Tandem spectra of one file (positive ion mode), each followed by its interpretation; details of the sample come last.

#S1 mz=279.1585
[95.085,2]
[109.101,2]
[149.023,100] <C8H5O3+>
What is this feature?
[M+H]+ of C16H22O4; a weak lead is Dibutyl phthalate, CCCCOC(=O)c1ccccc1C(=O)OCCCC or something close to it. Class: Benzene and substituted derivatives. RT = 4.5 min.
Ranked candidates for C16H22O4 [M+H]+: Dibutyl phthalate, CCCCOC(=O)c1ccccc1C(=O)OCCCC, p=0.52; Diisobutyl phthalate, CC(C)COC(=O)c1ccccc1C(=O)OCC(C)C, p=0.07; MEHP, CCCCC(CC)COC(=O)c1ccccc1C(=O)O, p=0.05; none of these, p=0.36

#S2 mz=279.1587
[149.023,100] <C8H5O3+>
[261.184,4]
What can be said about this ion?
[M+H]+ of C16H22O4; a weak lead is Dibutyl phthalate, CCCCOC(=O)c1ccccc1C(=O)OCCCC or something close to it. RT = 3.8 min.
Ranked candidates for C16H22O4 [M+H]+: Dibutyl phthalate, CCCCOC(=O)c1ccccc1C(=O)OCCCC, p=0.52; Diisobutyl phthalate, CC(C)COC(=O)c1ccccc1C(=O)OCC(C)C, p=0.07; MEHP, CCCCC(CC)COC(=O)c1ccccc1C(=O)O, p=0.05; none of these, p=0.36

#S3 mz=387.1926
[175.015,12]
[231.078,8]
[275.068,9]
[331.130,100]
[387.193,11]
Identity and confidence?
Precursor loses C4H8 to 331.130. Formula candidates: C19H32O6P+, score 0.38. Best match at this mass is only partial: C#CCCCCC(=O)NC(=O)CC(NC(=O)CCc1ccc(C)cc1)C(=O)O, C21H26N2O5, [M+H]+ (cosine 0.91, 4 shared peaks). RT = 4.2 min

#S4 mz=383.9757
[256.015,53] <C14H7ClNO2+>
[257.019,4]
[258.012,53]
[270.031,7] <C15H9ClNO2+>
[272.028,6]
[324.077,4]
[350.956,5]
[351.950,100] <C14H7ClNO4S2+ (loss of CH4O)>
[383.976,33] <precursor>
What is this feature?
Ion formula probably C15H11ClNO5S2+. RT = 3.5 min.
Ranked candidates for C15H10ClNO5S2 [M+H]+: COC(=O)C1=C(C(=O)OC)SC(=C(Cl)c2nc3ccccc3o2)S1, p=0.34; none of these, p=0.66

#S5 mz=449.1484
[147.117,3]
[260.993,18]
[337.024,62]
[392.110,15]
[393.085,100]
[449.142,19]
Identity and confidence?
Formula candidates: C19H31O8P2+, score 0.29; C20H25N4O6S+, score 0.17; C24H27NaO5P+, score 0.11. RT = 3.9 min

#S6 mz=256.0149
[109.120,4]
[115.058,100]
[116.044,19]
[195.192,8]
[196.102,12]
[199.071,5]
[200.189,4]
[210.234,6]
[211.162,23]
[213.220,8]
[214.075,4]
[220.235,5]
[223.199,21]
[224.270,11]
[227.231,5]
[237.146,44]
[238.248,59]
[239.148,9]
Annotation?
Ion formula probably C9H8Cl2N5+. A better scan would help confirm this. Some main peaks are unassigned, so the spectrum may be mixed. RT = 3.6 min

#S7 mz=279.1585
[149.023,100] <C8H5O3+>
What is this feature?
[M+H]+ of C16H22O4; a weak lead is Dibutyl phthalate, CCCCOC(=O)c1ccccc1C(=O)OCCCC or something close to it. Class: Benzene and substituted derivatives. RT = 4.3 min.
Ranked candidates for C16H22O4 [M+H]+: Dibutyl phthalate, CCCCOC(=O)c1ccccc1C(=O)OCCCC, p=0.52; Diisobutyl phthalate, CC(C)COC(=O)c1ccccc1C(=O)OCC(C)C, p=0.07; MEHP, CCCCC(CC)COC(=O)c1ccccc1C(=O)O, p=0.05; none of these, p=0.36

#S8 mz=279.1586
[149.023,100] <C8H5O3+>
[261.185,3]
Identity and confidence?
Ion C16H23O4+, likely [M+H]+ of C16H22O4; structure open. RT = 3.7 min.
Ranked candidates for C16H22O4 [M+H]+: Dibutyl phthalate, CCCCOC(=O)c1ccccc1C(=O)OCCCC, p=0.35; Diisobutyl phthalate, CC(C)COC(=O)c1ccccc1C(=O)OCC(C)C, p=0.06; Octyl hydrogen phthalate, CCCCCCCCOC(=O)c1ccccc1C(=O)O, p=0.06; none of these, p=0.53

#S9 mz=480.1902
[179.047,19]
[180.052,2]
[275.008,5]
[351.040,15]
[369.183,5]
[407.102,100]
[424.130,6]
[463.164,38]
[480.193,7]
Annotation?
Precursor loses NH3 to 463.164. RT = 4.4 min

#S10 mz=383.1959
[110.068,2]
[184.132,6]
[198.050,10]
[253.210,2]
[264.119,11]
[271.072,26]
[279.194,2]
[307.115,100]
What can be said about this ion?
Ion formula C22H27N2O4+; adduct and structure open. A better scan would help confirm this. Some main peaks are unassigned, so the spectrum may be mixed. RT = 4.1 min

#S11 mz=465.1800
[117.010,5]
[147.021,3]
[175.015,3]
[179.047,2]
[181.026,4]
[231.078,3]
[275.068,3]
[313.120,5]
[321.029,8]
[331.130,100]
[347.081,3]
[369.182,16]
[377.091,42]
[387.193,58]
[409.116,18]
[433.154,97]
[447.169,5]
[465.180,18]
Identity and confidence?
Precursor loses CH4O to 433.154. Formula candidates: C20H35O8P2+, score 0.36. RT = 4.2 min

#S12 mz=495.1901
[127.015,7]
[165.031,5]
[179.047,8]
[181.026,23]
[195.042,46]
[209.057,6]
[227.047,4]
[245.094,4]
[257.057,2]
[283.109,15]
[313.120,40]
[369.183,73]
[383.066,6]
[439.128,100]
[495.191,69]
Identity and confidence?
Precursor loses C4H8 to 439.128. Formula candidates: C21H37O9P2+, score 0.77. The first would be C21H36O9P2 as [M+H]+. If C21H37O9P2+: peaks explained: 439.128 C17H29O9P2+, 383.066 C13H21O9P2+, 369.183 C19H30O5P+, 313.120 C15H22O5P+, 283.109 C14H20O4P+, 245.094 C11H18O4P+, 227.047 C10H12O4P+, 209.057 C7H14O5P+, 195.042 C6H12O5P+, 181.026 C5H10O5P+, 179.047 C6H12O4P+, 165.031 C5H10O4P+, 127.015 C2H8O4P+. RT = 4.2 min

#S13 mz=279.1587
[149.023,100] <C8H5O3+>
[236.164,3]
[261.185,3]
What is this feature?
Ion C16H23O4+, likely [M+H]+ of C16H22O4; structure open. Class: Benzene and substituted derivatives. A better scan would help confirm this. RT = 4.0 min.
Ranked candidates for C16H22O4 [M+H]+: Dibutyl phthalate, CCCCOC(=O)c1ccccc1C(=O)OCCCC, p=0.31; Diisobutyl phthalate, CC(C)COC(=O)c1ccccc1C(=O)OCC(C)C, p=0.06; Octyl hydrogen phthalate, CCCCCCCCOC(=O)c1ccccc1C(=O)O, p=0.04; none of these, p=0.59

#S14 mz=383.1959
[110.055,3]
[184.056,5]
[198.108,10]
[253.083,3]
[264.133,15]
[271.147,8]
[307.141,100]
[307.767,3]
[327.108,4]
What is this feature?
Ion formula probably C22H27N2O4+. Some main peaks are unassigned, so the spectrum may be mixed. RT = 3.9 min

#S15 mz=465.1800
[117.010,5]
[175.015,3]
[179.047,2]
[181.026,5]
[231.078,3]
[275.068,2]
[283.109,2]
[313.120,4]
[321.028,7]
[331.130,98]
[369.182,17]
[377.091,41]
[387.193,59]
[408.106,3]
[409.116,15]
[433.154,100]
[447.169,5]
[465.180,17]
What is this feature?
Precursor loses CH4O to 433.154. Formula candidates: C20H35O8P2+, score 0.36. RT = 4.5 min

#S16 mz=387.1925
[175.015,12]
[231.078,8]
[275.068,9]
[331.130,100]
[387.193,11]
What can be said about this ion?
Precursor loses C4H8 to 331.130. Formula candidates: C19H32O6P+, score 0.47. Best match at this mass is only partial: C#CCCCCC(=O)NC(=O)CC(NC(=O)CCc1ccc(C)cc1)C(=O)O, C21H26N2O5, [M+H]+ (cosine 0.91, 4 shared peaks). RT = 4.3 min

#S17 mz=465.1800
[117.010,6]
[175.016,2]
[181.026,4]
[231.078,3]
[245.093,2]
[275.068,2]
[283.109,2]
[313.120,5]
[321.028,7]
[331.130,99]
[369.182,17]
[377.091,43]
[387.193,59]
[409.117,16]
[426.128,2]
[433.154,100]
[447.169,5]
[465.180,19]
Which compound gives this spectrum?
Precursor loses CH4O to 433.154, C4H8 to 409.117. Formula candidates: C20H35O8P2+, score 0.33. RT = 3.9 min

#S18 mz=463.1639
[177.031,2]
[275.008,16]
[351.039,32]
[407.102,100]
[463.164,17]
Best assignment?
Precursor loses C4H8 to 407.102. Formula candidates: C20H33O8P2+, score 0.35. RT = 4.4 min

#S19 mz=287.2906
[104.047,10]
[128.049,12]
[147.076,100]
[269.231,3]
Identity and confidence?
No confident match or formula. RT = 4.1 min

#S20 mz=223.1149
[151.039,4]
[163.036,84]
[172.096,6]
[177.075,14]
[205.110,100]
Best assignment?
Ion formula C13H19OS+; adduct and structure open. A better scan would help confirm this. Some main peaks are unassigned, so the spectrum may be mixed. RT = 3.8 min

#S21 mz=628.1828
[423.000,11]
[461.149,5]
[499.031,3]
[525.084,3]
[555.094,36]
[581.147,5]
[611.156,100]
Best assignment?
Precursor loses NH3 to 611.156. Formula candidates: C25H35NNaO16+, score 0.46; C20H39NO19P+, score 0.24. RT = 3.8 min

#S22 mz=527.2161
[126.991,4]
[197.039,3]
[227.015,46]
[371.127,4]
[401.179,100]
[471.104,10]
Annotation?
Ion formula probably C22H41O10P2+. A better scan would help confirm this. RT = 4.5 min

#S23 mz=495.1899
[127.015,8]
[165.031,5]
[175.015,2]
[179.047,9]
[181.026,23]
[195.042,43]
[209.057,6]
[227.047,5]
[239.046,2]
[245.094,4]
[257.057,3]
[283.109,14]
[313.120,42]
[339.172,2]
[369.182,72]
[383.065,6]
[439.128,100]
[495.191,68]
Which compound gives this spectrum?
Precursor loses C4H8 to 439.128. Formula candidates: C21H37O9P2+, score 0.78. The first would be C21H36O9P2 as [M+H]+. If C21H37O9P2+: main product ions: 439.128 C17H29O9P2+, 383.065 C13H21O9P2+, 369.182 C19H30O5P+, 313.120 C15H22O5P+, 283.109 C14H20O4P+, 227.047 C10H12O4P+, 209.057 C7H14O5P+, 195.042 C6H12O5P+, 181.026 C5H10O5P+, 179.047 C6H12O4P+, 165.031 C5H10O4P+, 127.015 C2H8O4P+. RT = 4.4 min

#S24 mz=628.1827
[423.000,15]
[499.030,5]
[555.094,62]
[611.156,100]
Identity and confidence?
Precursor loses NH3 to 611.156. Formula candidates: C22H34N3O18+, score 0.48. RT = 4.2 min

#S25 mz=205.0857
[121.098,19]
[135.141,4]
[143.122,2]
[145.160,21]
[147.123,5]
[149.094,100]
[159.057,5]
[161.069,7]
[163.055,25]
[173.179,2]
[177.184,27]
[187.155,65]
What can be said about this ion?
Ion formula probably C12H13O3+. A better scan would help confirm this. Some main peaks are unassigned, so the spectrum may be mixed. RT = 3.7 min

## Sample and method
Sample origin: Homo sapiens
Acquired on: LTQ Velos ETD
Clinical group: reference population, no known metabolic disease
Material: cerebrospinal fluid
Method: LC-MS/MS lipidomics, positive mode
Dataset: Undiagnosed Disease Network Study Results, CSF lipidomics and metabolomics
